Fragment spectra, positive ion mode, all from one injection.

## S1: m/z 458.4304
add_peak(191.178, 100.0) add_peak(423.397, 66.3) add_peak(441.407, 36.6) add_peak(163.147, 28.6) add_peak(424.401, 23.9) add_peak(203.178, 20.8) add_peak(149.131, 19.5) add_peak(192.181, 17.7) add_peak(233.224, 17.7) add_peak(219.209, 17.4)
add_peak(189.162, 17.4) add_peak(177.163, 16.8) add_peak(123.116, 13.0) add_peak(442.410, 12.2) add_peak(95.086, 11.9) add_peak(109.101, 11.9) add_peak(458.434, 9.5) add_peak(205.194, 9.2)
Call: The ion is C31H56NO+. A better scan would help confirm this. Retention time: 18.5 min.

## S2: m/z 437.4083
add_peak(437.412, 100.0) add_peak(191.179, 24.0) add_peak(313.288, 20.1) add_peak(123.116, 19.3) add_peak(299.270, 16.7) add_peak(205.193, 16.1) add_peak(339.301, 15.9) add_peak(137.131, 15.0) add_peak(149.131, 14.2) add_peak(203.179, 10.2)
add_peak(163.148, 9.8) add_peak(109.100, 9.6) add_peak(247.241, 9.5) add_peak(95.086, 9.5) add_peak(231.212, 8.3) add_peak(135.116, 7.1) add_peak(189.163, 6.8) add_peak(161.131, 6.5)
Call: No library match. Formula candidates: C27H53N2O2+, score 0.31. Retention time: 18.4 min.

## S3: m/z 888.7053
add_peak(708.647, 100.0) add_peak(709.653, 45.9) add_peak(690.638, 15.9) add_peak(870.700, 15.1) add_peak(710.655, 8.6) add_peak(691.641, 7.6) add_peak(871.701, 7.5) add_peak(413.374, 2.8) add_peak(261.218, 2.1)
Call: Probably HexCer 44:1;O5, C50H97NO11, as [M+H]+. Retention time: 18.2 min.

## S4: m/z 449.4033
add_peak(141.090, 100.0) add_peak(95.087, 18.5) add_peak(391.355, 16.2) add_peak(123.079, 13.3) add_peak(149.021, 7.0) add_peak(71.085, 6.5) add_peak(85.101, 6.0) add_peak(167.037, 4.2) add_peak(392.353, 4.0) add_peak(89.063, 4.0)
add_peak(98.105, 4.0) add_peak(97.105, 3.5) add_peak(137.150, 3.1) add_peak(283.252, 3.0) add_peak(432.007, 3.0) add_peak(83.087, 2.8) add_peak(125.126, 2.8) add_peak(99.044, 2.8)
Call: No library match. Formula candidates: C29H53O3+, score 0.21. Fragments with one fitting formula: 95.087 C7H11+, 85.101 C6H13+, 71.085 C5H11+. Retention time: 18.4 min.

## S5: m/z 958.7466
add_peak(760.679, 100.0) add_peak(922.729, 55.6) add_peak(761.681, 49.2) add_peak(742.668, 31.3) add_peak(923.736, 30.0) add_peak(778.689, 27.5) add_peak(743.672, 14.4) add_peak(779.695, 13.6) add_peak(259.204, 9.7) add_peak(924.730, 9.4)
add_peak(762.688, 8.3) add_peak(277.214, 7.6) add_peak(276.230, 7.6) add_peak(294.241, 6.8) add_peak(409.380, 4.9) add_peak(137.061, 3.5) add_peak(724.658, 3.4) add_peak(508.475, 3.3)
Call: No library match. No formula scored well. Neutral losses: 2 H2O to 922.729, C6H12O6 to 778.689. Retention time: 17.5 min.

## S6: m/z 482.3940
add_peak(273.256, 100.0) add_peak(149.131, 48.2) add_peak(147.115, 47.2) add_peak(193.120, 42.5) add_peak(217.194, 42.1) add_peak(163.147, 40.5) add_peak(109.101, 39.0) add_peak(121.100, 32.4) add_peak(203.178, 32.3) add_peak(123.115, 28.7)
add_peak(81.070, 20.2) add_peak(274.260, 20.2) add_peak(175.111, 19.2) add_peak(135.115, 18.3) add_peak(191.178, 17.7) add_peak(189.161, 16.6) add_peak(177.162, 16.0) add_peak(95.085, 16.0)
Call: C32H52NO2+; most likely C32H48O2 as [M+NH4]+. No structure assigned. Retention time: 17.9 min.

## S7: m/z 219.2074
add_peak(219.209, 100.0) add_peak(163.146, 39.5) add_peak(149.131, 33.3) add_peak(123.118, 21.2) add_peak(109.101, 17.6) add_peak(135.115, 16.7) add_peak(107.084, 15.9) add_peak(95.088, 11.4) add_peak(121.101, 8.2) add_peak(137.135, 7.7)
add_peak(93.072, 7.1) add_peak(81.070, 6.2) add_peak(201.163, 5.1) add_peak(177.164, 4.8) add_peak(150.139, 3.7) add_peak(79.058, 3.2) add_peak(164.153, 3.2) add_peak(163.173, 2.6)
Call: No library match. No formula scored well. Neutral losses: C4H8 to 163.146. Retention time: 17.8 min.

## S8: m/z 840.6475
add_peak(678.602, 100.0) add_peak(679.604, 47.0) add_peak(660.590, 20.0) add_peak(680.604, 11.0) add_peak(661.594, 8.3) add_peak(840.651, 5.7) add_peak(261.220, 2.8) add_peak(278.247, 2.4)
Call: Probably HexCer 42:3;O4, C48H89NO10, as [M+H]+. A better scan would help confirm this. Retention time: 17.5 min.

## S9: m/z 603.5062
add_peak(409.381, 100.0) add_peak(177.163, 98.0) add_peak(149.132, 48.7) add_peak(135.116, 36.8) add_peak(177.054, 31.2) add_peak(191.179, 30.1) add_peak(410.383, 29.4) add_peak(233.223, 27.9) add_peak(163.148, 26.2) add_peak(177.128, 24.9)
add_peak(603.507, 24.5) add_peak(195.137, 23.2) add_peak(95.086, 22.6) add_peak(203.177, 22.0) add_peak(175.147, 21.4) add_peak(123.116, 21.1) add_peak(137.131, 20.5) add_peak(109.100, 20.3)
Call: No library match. No formula scored well. Retention time: 18.3 min.

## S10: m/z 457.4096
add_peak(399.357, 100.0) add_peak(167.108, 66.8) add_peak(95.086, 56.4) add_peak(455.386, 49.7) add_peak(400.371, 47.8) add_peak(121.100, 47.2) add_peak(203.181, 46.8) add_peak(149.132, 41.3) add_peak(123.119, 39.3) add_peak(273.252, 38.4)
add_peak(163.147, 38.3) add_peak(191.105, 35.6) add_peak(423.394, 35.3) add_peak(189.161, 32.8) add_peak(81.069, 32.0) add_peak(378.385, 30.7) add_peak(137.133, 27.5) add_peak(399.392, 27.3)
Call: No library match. No formula scored well. Fragments with one fitting formula: 95.086 C7H11+. Retention time: 17.6 min.

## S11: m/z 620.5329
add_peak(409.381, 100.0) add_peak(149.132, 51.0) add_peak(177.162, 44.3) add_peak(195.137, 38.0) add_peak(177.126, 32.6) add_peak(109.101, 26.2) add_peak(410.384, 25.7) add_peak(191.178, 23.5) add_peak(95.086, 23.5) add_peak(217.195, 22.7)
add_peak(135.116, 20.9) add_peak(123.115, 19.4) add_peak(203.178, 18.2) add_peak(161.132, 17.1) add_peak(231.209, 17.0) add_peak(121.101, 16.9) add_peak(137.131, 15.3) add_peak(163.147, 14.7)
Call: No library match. Formula candidates: C42H70NO2+, score 0.09. Retention time: 18.4 min.

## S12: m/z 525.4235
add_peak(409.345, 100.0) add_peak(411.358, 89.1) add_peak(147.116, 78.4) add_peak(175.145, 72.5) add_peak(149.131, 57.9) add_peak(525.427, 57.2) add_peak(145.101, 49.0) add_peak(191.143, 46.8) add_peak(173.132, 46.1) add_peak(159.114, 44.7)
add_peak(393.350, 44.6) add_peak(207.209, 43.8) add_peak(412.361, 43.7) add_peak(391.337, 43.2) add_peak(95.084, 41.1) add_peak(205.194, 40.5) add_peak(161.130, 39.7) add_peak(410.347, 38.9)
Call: Best ion formula, uncertain: C35H57O3+. Retention time: 17.9 min.

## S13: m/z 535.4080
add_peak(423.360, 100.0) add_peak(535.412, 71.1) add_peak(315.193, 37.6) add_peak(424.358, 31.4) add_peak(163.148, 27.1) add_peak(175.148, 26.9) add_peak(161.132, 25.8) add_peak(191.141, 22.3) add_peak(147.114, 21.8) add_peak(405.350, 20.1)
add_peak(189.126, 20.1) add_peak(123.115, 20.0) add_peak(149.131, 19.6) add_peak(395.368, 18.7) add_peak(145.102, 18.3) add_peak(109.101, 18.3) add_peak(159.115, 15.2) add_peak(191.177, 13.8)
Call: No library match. Formula candidates: C31H55N2O5+, score 0.15. Retention time: 17.5 min.

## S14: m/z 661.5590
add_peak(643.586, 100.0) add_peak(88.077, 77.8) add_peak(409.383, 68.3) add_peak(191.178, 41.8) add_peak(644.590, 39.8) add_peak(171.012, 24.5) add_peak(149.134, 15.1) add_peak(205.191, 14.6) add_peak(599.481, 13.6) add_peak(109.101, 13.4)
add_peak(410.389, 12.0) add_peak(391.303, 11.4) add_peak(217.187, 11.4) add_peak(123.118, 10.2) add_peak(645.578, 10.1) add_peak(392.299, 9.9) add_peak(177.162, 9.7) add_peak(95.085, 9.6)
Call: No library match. No formula scored well. Fragments with one fitting formula: 149.134 C11H17+, 123.118 C9H15+, 88.077 C4H10NO+. Retention time: 18.2 min.

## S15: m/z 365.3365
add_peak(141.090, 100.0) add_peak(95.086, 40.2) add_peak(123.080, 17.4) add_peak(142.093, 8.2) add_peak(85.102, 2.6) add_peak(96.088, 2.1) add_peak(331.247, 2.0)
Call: C24H45O2+; most likely C24H44O2 as [M+H]+. No structure assigned. Retention time: 18.3 min.

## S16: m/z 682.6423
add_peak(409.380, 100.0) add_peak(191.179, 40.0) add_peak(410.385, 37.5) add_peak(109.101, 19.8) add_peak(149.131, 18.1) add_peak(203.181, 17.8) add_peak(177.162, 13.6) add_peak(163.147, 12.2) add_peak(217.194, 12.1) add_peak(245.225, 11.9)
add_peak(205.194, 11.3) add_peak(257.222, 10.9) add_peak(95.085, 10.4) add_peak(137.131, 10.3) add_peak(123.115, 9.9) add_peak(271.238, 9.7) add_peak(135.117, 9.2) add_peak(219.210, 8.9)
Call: Best ion formula, uncertain: C46H84NO2+. A better scan would help confirm this. Retention time: 18.5 min.

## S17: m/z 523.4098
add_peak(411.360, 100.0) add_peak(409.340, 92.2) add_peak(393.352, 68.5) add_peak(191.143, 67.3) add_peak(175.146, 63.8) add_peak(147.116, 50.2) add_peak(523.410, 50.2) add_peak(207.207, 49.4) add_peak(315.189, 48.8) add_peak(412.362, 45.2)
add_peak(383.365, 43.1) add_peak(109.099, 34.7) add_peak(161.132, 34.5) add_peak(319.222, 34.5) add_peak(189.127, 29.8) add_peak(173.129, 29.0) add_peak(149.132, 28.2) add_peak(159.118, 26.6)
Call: C33H56NaO3+; most likely C33H56O3 as [M+Na]+. No structure assigned. This ion alone may not settle the call. Retention time: 17.9 min.

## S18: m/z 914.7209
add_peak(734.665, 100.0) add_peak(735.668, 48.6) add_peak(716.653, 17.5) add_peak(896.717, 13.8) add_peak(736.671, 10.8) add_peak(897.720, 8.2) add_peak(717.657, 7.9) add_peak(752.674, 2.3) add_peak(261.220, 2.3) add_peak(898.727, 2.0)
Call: Best ion formula, uncertain: C57H97NNaO6+. This ion alone may not settle the call. Retention time: 18.2 min.

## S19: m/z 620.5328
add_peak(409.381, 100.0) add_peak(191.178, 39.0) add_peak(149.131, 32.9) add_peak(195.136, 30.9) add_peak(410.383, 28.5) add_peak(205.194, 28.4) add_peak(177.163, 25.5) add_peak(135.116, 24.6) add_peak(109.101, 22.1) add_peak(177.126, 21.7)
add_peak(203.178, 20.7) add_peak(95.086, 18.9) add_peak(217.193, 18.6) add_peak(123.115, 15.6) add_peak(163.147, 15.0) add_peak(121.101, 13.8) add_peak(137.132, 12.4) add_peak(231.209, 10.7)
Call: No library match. Formula candidates: C42H70NO2+, score 0.09. Retention time: 17.9 min.

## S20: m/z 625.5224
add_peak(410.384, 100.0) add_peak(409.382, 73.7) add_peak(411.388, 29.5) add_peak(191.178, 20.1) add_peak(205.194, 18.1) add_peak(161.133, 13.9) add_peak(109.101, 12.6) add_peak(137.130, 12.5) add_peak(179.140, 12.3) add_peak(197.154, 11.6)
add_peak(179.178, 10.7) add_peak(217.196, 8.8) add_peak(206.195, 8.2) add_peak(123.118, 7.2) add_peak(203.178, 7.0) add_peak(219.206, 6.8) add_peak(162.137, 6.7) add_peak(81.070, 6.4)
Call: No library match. No formula scored well. Fragments with one fitting formula: 123.118 C9H15+, 81.070 C6H9+. Retention time: 18.3 min.

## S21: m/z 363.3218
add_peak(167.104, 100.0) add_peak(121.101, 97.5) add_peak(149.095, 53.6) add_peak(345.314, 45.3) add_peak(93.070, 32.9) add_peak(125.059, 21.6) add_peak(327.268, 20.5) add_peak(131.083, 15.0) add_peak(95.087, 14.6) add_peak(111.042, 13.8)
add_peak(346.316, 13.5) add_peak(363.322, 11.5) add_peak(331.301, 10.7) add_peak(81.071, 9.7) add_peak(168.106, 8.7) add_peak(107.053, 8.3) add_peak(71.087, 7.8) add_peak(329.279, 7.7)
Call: Best ion formula, uncertain: C24H43O2+. A better scan would help confirm this. Retention time: 17.8 min.

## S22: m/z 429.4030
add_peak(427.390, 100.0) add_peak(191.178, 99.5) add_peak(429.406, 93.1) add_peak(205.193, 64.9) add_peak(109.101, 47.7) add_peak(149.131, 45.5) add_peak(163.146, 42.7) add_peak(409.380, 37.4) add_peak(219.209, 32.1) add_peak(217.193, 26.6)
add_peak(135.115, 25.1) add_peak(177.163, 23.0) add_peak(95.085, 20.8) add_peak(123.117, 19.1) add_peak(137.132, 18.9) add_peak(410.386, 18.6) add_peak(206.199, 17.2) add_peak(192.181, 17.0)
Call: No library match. Formula candidates: C25H53N2O3+, score 0.33. Retention time: 17.3 min.

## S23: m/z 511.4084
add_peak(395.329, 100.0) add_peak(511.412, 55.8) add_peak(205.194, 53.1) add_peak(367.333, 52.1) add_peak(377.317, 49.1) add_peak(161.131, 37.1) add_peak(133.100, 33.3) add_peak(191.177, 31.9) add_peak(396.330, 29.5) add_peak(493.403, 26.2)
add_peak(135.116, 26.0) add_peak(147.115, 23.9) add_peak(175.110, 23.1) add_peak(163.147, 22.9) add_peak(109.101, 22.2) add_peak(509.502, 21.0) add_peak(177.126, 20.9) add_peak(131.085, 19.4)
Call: Best ion formula, uncertain: C34H55O3+. A better scan would help confirm this. Retention time: 17.6 min.

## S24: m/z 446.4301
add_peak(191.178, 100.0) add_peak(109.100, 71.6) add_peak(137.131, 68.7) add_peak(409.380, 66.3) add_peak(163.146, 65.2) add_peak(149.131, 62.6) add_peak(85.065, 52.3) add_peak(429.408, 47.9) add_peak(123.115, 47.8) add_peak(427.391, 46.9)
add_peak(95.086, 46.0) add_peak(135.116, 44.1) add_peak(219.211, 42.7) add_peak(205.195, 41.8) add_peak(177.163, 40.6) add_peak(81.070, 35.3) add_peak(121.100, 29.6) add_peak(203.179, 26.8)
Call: Best ion formula, uncertain: C30H56NO+. A better scan would help confirm this. Retention time: 17.3 min.

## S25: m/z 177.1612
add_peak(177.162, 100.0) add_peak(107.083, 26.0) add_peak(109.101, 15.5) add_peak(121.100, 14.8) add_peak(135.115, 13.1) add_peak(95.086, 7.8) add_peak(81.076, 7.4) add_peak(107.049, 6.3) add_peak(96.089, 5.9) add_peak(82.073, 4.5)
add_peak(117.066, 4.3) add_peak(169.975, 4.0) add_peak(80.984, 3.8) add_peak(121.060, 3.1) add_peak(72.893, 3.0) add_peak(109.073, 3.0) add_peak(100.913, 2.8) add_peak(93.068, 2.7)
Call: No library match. No formula scored well. Neutral losses: C3H6 to 135.115. Retention time: 18.1 min.

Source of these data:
Mass spectrometer: Maxis II q-TOF
Preparation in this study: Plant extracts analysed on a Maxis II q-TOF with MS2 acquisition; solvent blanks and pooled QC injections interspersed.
Run details: run type: pooled QC
Title: Various plant parts
